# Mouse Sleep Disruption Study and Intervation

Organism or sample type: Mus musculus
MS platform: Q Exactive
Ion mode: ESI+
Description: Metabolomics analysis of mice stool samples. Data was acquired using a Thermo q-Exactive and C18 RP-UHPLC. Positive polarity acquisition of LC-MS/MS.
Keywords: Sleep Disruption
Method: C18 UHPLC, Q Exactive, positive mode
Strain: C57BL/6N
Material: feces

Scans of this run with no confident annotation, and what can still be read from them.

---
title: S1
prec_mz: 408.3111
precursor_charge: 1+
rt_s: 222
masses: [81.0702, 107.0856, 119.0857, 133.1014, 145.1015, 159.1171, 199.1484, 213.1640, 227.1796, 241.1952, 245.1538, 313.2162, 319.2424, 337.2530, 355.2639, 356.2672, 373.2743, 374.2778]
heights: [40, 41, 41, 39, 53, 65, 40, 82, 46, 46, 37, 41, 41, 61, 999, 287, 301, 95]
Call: Tentatively 7alpha-hydroxy-3-oxo-5beta-cholan-24-oate, CC(CCC(=O)O)C1CCC2C3C(O)CC4CC(=O)CCC4(C)C3CCC12C or a related isomer (C24H38O4, [M+NH4]+). Likely class: Steroids and steroid derivatives.
Peak assignments: 107.0856 C8H11+; 119.0857 C9H11+; 145.1015 C11H13+; 159.1171 C12H15+; 199.1484 C15H19+; 213.1640 C16H21+; 313.2162 C21H29O2+; 319.2424 C24H31+; 337.2530 C24H33O+; 355.2639 C24H35O2+; 373.2743 C24H37O3+
Structure candidates for C24H38O4 [M+NH4]+, most likely first: Apocholic acid, CC(CCC(=O)O)C1CCC2=C3CCC4CC(O)CCC4(C)C3CC(O)C21C 30%; 7alpha-hydroxy-3-oxo-5beta-cholan-24-oate, CC(CCC(=O)O)C1CCC2C3C(O)CC4CC(=O)CCC4(C)C3CCC12C 12%; other 58%

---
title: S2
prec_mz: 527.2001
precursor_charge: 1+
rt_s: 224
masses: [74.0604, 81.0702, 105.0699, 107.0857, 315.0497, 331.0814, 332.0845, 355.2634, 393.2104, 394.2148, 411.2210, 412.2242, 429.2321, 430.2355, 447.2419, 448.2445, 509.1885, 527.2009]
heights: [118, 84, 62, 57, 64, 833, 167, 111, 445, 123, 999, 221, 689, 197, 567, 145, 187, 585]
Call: Precursor loses H2O to 509.1885, SO3 to 447.2419. Small ions: 107.0857 C8H11+, 105.0699 C8H9+, 81.0702 C6H9+, 74.0604 C3H8NO+. Candidate ion formulas, none certain: C23H35N4O6S2+ (score 0.11, explains 97%). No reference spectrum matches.

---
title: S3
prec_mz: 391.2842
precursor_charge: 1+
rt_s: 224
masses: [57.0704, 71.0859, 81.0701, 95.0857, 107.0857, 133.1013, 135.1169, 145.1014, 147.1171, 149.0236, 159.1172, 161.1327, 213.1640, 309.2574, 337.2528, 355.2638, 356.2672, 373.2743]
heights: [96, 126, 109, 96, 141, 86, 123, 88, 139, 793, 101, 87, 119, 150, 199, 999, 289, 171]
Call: [M+H]+ of C24H38O4; probably 12-Ketolithocholic acid, CC(CCC(=O)O)C1CCC2C3CCC4CC(O)CCC4(C)C3CC(=O)C12C or a near isomer. Likely class: Steroids and steroid derivatives.
Peak assignments: 57.0704 C4H9+; 71.0859 C5H11+; 81.0701 C6H9+; 95.0857 C7H11+; 107.0857 C8H11+; 133.1013 C10H13+; 135.1169 C10H15+; 145.1014 C11H13+; 147.1171 C11H15+; 149.0236 C8H5O3+; 159.1172 C12H15+; 161.1327 C12H17+; 213.1640 C16H21+; 309.2574 C23H33+; 337.2528 C24H33O+; 355.2638 C24H35O2+; 373.2743 C24H37O3+
Structure candidates for C24H38O4 [M+H]+, most likely first: 12-Ketolithocholic acid, CC(CCC(=O)O)C1CCC2C3CCC4CC(O)CCC4(C)C3CC(=O)C12C 28%; 3beta-Hydroxy-11-oxo-5beta-cholan-24-oic Acid, CC(CCC(=O)O)C1CCC2C3CCC4CC(O)CCC4(C)C3C(=O)CC12C 12%; 3alpha,7beta-Dihydroxy-5beta-chol-22-en-24-oic Acid, CC(C=CC(=O)O)C1CCC2C3C(O)CC4CC(O)CCC4(C)C3CCC12C 6%; 7beta-Hydroxy-12-oxo-5beta-cholan-24-oic Acid, CC(CCC(=O)O)C1CCC2C3C(O)CC4CCCCC4(C)C3CC(=O)C12C 5%; other 49%

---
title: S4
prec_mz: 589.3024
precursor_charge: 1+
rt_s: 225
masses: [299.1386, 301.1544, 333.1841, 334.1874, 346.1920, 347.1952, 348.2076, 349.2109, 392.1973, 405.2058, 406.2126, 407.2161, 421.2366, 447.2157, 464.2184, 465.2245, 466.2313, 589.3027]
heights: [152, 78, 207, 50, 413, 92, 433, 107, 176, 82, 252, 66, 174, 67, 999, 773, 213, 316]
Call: C33H41N4O6+; most likely C33H40N4O6 as [M+H]+. No structure assigned. Likely class: Tetrapyrroles and derivatives.
Peak assignments: 299.1386 C17H19N2O3+; 301.1544 C17H21N2O3+; 346.1920 C22H24N3O+; 348.2076 C22H26N3O+; 392.1973 C23H26N3O3+; 405.2058 C26H29O4+; 406.2126 C24H28N3O3+; 447.2157 C28H31O5+; 464.2184 C26H30N3O5+; 465.2245 C26H31N3O5+•; 466.2313 C26H32N3O5+; 589.3027 C33H41N4O6+ (precursor)
Structure candidates for C33H40N4O6 [M+H]+, most likely first: CC=C1C(=CC2=NC(=Cc3[nH]c(CC4NC(=O)C(CC)=C4C)c(C)c3CCC(=O)O)C(CCC(=O)O)=C2C)NC(=O)C1C (in silico) 10%; other 90%

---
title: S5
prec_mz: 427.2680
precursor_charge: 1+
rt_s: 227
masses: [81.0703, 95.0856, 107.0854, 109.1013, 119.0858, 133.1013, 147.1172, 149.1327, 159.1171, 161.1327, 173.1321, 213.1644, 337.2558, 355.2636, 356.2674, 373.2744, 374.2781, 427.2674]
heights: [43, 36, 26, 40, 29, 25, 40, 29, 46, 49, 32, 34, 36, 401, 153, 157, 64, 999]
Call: Ion formula C21H40NaO7+; adduct and structure open. This ion alone may not settle the call.

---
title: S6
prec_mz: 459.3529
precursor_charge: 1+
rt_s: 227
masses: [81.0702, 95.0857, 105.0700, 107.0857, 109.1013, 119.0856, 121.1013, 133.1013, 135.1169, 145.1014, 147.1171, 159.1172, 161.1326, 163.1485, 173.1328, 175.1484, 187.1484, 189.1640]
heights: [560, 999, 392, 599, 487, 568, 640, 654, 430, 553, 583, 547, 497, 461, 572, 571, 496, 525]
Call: Small ions: 173.1328 C13H17+, 163.1485 C12H19+, 161.1326 C12H17+, 159.1172 C12H15+, 147.1171 C11H15+, 145.1014 C11H13+, 135.1169 C10H15+, 133.1013 C10H13+, 121.1013 C9H13+, 119.0856 C9H11+, 109.1013 C8H13+, 107.0857 C8H11+, 105.0700 C8H9+, 95.0857 C7H11+, 81.0702 C6H9+. No confident formula. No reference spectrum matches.

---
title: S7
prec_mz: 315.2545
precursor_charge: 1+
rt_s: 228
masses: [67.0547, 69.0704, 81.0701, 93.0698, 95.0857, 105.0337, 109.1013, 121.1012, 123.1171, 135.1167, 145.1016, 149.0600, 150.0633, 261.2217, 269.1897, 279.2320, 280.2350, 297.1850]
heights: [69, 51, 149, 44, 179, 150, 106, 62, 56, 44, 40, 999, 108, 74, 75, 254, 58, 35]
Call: C18H35O4+; most likely C18H34O4 as [M+H]+. No structure assigned.

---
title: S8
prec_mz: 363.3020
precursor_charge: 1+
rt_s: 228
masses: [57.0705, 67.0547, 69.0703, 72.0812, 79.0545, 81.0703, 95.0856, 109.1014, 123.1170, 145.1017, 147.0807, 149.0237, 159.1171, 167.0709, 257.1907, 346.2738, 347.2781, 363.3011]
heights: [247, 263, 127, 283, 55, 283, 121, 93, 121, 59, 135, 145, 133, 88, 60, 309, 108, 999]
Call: C22H39N2O2+; most likely C22H38N2O2 as [M+H]+. No structure assigned.
Peak assignments: 57.0705 C4H9+; 67.0547 C5H7+; 69.0703 C5H9+; 72.0812 C4H10N+; 79.0545 C6H7+; 81.0703 C6H9+; 95.0856 C7H11+; 109.1014 C8H13+; 123.1170 C9H15+; 145.1017 C11H13+; 147.0807 C10H11O+; 159.1171 C12H15+; 346.2738 C22H36NO2+; 363.3011 C22H39N2O2+ (precursor)

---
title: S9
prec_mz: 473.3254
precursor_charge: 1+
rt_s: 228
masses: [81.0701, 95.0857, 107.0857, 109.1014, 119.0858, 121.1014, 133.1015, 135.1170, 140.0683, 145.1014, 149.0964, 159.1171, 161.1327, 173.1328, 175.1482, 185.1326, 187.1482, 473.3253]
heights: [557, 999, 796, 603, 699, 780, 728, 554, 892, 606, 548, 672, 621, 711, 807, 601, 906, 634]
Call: Tentative composition C29H45O5+.
Peak assignments: 81.0701 C6H9+; 95.0857 C7H11+; 107.0857 C8H11+; 109.1014 C8H13+; 119.0858 C9H11+; 121.1014 C9H13+; 133.1015 C10H13+; 135.1170 C10H15+; 145.1014 C11H13+; 149.0964 C10H13O+; 159.1171 C12H15+; 161.1327 C12H17+; 173.1328 C13H17+; 175.1482 C13H19+; 185.1326 C14H17+; 187.1482 C14H19+; 473.3253 C29H45O5+ (precursor)

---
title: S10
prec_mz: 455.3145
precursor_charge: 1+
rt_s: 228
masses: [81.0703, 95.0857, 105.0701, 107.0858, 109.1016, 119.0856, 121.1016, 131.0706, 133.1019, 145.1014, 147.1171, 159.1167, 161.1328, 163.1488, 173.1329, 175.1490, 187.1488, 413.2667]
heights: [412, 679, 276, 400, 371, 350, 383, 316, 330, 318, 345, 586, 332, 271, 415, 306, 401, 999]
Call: Precursor loses C3H6 to 413.2667. Small ions: 173.1329 C13H17+, 163.1488 C12H19+, 161.1328 C12H17+, 159.1167 C12H15+, 147.1171 C11H15+, 145.1014 C11H13+, 133.1019 C10H13+, 121.1016 C9H13+, 119.0856 C9H11+, 109.1016 C8H13+, 107.0858 C8H11+, 105.0701 C8H9+, 95.0857 C7H11+, 81.0703 C6H9+. No confident formula. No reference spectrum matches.

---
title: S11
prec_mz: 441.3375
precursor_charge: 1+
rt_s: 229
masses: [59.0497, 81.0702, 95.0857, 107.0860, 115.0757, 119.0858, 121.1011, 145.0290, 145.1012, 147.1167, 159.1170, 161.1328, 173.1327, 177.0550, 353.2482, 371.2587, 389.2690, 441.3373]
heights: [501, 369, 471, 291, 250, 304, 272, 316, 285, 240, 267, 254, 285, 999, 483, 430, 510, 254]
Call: Tentative composition C29H45O3+. This scan alone may not settle the call.
Peak assignments: 59.0497 C3H7O+; 81.0702 C6H9+; 95.0857 C7H11+; 107.0860 C8H11+; 115.0757 C6H11O2+; 119.0858 C9H11+; 121.1011 C9H13+; 145.0290 C9H5O2+; 145.1012 C11H13+; 147.1167 C11H15+; 159.1170 C12H15+; 161.1328 C12H17+; 173.1327 C13H17+; 177.0550 C10H9O3+; 353.2482 C24H33O2+; 371.2587 C24H35O3+; 441.3373 C29H45O3+ (precursor)

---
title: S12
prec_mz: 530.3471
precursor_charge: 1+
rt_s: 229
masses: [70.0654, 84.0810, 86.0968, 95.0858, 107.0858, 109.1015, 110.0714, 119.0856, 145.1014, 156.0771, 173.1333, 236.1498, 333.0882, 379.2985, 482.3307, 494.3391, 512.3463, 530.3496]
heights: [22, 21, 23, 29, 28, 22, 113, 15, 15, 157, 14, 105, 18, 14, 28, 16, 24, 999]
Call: Tentative composition C31H48NO6+. This ion alone may not settle the call.

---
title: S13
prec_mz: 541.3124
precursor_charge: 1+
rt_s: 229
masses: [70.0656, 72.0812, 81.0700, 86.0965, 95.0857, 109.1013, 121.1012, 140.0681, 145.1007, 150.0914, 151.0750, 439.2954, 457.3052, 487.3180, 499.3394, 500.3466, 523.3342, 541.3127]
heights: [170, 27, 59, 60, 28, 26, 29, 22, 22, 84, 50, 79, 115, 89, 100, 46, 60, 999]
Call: Small ions: 145.1007 C11H13+, 121.1012 C9H13+, 109.1013 C8H13+, 95.0857 C7H11+, 86.0965 C5H12N+, 81.0700 C6H9+, 72.0812 C4H10N+, 70.0656 C4H8N+. No confident formula. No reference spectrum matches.

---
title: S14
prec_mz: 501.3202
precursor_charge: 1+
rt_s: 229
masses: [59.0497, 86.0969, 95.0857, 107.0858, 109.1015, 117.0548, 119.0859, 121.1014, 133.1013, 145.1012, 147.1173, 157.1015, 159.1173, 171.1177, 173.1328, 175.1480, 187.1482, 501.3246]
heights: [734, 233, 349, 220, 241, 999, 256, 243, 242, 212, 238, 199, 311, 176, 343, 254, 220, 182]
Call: Small ions: 173.1328 C13H17+, 171.1177 C13H15+, 159.1173 C12H15+, 157.1015 C12H13+, 147.1173 C11H15+, 145.1012 C11H13+, 133.1013 C10H13+, 121.1014 C9H13+, 119.0859 C9H11+, 117.0548 C5H9O3+, 109.1015 C8H13+, 107.0858 C8H11+, 95.0857 C7H11+, 86.0969 C5H12N+, 59.0497 C3H7O+. No confident formula. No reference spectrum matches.

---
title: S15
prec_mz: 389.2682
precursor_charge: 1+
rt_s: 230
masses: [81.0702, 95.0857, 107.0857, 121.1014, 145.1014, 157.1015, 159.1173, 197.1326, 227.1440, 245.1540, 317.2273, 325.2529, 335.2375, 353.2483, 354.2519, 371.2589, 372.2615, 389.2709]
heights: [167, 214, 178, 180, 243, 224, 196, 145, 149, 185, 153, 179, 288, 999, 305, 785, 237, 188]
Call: [M+H-2H2O]+ of C24H40O6; probably CC(CCC(=O)O)C1CCC2C3C(O)C(O)C4CC(O)CCC4(C)C3CC(O)C12C or a near isomer. Likely class: Steroids and steroid derivatives.
Peak assignments: 81.0702 C6H9+; 95.0857 C7H11+; 107.0857 C8H11+; 121.1014 C9H13+; 145.1014 C11H13+; 157.1015 C12H13+; 159.1173 C12H15+; 197.1326 C15H17+; 227.1440 C16H19O+; 245.1540 C16H21O2+; 317.2273 C24H29+; 325.2529 C23H33O+; 335.2375 C24H31O+; 353.2483 C24H33O2+; 371.2589 C24H35O3+; 389.2709 C24H37O4+ (precursor)
Structure candidates, most likely first: 3beta,7alpha,12alpha-Trihydroxychol-5-en-24-oic Acid, CC(CCC(=O)O)C1CCC2C3C(O)C=C4CC(O)CCC4(C)C3CC(O)C12C as [M+H-H2O]+ 11%; CC(CCC(=O)O)C1CCC2C3C(O)C(O)C4CC(O)CCC4(C)C3CC(O)C12C as [M+H-2H2O]+ 5%; CC(CCC(=O)O)C1CCC2C3C(=O)C(O)C4CC(O)CCC4(C)C3CCC12C as [M+H-H2O]+ 4%; other 80%

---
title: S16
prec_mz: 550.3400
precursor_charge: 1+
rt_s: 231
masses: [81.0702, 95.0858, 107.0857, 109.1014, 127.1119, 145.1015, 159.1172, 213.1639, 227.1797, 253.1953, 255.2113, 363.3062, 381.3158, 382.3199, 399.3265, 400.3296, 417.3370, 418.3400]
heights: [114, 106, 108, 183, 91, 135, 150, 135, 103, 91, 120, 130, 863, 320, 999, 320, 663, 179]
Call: Ion formula C27H52NO8S+; adduct and structure open.

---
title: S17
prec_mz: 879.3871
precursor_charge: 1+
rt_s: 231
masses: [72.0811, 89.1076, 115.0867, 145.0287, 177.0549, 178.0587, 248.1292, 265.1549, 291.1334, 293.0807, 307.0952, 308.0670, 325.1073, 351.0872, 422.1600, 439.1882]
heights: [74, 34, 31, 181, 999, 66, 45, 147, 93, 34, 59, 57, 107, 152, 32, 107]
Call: Tentative composition C48H55N4O12+.
Peak assignments: 72.0811 C4H10N+; 145.0287 C9H5O2+; 177.0549 C10H9O3+; 248.1292 C14H18NO3+; 265.1549 C14H21N2O3+; 291.1334 C15H19N2O4+; 308.0670 C16H10N3O4+

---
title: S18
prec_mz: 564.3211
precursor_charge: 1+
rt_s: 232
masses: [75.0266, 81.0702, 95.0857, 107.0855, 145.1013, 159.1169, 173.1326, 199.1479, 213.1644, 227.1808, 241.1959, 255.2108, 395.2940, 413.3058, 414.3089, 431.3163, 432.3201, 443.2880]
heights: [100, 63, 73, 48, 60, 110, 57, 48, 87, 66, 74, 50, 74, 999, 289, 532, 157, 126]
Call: C27H50NO9S+; most likely C27H46O9S as [M+NH4]+. No structure assigned.

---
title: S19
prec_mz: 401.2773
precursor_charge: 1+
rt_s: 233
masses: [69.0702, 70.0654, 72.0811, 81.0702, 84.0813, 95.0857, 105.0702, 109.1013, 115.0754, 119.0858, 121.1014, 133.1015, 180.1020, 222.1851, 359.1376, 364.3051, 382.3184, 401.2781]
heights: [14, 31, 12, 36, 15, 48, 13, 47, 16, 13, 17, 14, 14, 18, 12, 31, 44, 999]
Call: Tentative composition C22H38N2NaO3+. This ion alone may not settle the call.
Peak assignments: 69.0702 C5H9+; 70.0654 C4H8N+; 72.0811 C4H10N+; 81.0702 C6H9+; 84.0813 C5H10N+; 95.0857 C7H11+; 105.0702 C8H9+; 109.1013 C8H13+; 115.0754 C6H11O2+; 119.0858 C9H11+; 121.1014 C9H13+; 133.1015 C10H13+; 180.1020 C10H14NO2+; 222.1851 C14H24NO+; 401.2781 C22H38N2NaO3+ (precursor)

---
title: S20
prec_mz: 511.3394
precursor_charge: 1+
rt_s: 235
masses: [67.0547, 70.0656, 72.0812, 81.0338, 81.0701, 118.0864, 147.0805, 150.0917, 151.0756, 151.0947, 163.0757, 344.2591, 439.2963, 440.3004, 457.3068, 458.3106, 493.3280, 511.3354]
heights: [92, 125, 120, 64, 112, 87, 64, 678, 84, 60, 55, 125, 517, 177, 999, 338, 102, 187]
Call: C27H47N2O7+; most likely C27H46N2O7 as [M+H]+. No structure assigned. This scan alone may not settle the call.
Peak assignments: 67.0547 C5H7+; 70.0656 C4H8N+; 72.0812 C4H10N+; 81.0338 C5H5O+; 81.0701 C6H9+; 118.0864 C5H12NO2+; 147.0805 C10H11O+; 150.0917 C9H12NO+; 151.0756 C9H11O2+; 163.0757 C10H11O2+; 344.2591 C22H34NO2+; 439.2963 C27H39N2O3+; 457.3068 C27H41N2O4+; 493.3280 C27H45N2O6+; 511.3354 C27H47N2O7+ (precursor)

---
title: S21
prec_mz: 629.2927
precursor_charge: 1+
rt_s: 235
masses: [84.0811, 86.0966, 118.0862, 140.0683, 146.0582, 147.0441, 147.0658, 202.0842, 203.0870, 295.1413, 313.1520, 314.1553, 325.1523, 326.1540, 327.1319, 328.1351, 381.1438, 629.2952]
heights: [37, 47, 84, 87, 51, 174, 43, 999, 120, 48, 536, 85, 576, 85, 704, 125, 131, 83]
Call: Tentative composition C33H42N4NaO7+. This ion alone may not settle the call.
Peak assignments: 86.0966 C5H12N+; 118.0862 C5H12NO2+; 140.0683 C5H11NNaO2+; 146.0582 C7H9NNaO+; 147.0441 C9H7O2+; 202.0842 C10H13NNaO2+; 629.2952 C33H42N4NaO7+ (precursor)

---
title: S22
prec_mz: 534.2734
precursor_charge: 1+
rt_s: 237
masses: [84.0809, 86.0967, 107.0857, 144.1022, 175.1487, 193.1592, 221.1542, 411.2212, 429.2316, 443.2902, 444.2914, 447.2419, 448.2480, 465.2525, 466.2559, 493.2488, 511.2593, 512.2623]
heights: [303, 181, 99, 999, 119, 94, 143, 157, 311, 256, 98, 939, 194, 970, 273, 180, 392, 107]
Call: Small ions: 107.0857 C8H11+, 86.0967 C5H12N+, 84.0809 C5H10N+. Candidate ion formulas, none certain: C25H44NO9S+ (score 0.09, explains 90%). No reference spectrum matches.

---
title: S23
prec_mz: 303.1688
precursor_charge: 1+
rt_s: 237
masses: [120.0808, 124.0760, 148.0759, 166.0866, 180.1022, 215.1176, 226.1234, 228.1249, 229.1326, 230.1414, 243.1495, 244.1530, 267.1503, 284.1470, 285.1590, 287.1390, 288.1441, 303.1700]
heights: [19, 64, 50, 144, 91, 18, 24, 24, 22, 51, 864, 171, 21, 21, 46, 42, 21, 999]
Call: Tentatively CCC1=C(C)C(=O)NC1=Cc1[nH]c(C)c(CCC(=O)O)c1C or a related isomer (C17H22N2O3, [M+H]+). Likely class: Tetrapyrroles and derivatives.
Peak assignments: 124.0760 C7H10NO+; 148.0759 C9H10NO+; 166.0866 C9H12NO2+; 180.1022 C10H14NO2+; 243.1495 C15H19N2O+; 285.1590 C17H21N2O2+; 287.1390 C16H19N2O3+; 303.1700 C17H23N2O3+ (precursor)
Structure candidates for C17H22N2O3 [M+H]+, most likely first: CCC1=C(C)C(=O)NC1=Cc1[nH]c(C)c(CCC(=O)O)c1C 29%; CCC1=C(CC)C(=Cc2[nH]cc(CCC(=O)O)c2C)NC1=O 5%; CCC1=C(C)C(=O)NC1=Cc1cc(C)c(CCCC(=O)O)[nH]1 4%; other 62%

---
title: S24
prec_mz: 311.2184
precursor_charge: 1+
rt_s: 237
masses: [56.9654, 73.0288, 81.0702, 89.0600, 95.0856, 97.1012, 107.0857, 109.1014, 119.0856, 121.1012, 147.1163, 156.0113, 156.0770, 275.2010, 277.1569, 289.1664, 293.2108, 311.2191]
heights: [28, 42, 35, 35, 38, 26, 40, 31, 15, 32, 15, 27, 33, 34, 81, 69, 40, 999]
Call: C16H32NaO4+; most likely C16H32O4 as [M+Na]+. No structure assigned. Likely class: Fatty Acyls.
Peak assignments: 73.0288 C3H5O2+; 81.0702 C6H9+; 95.0856 C7H11+; 97.1012 C7H13+; 107.0857 C8H11+; 109.1014 C8H13+; 119.0856 C9H11+; 121.1012 C9H13+; 147.1163 C11H15+; 293.2108 C16H30NaO3+; 311.2191 C16H32NaO4+ (precursor)

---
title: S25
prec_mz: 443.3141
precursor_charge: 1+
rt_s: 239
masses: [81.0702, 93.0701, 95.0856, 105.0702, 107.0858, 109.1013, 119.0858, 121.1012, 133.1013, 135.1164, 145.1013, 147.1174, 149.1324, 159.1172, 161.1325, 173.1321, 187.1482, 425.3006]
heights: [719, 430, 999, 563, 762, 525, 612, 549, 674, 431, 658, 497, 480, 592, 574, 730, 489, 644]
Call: Small ions: 161.1325 C12H17+, 159.1172 C12H15+, 149.1324 C11H17+, 147.1174 C11H15+, 145.1013 C11H13+, 135.1164 C10H15+, 133.1013 C10H13+, 121.1012 C9H13+, 119.0858 C9H11+, 109.1013 C8H13+, 107.0858 C8H11+, 105.0702 C8H9+, 95.0856 C7H11+, 93.0701 C7H9+, 81.0702 C6H9+. Candidate ion formulas, none certain: C23H43N2O6+ (score 0.16, explains 100%). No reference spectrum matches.
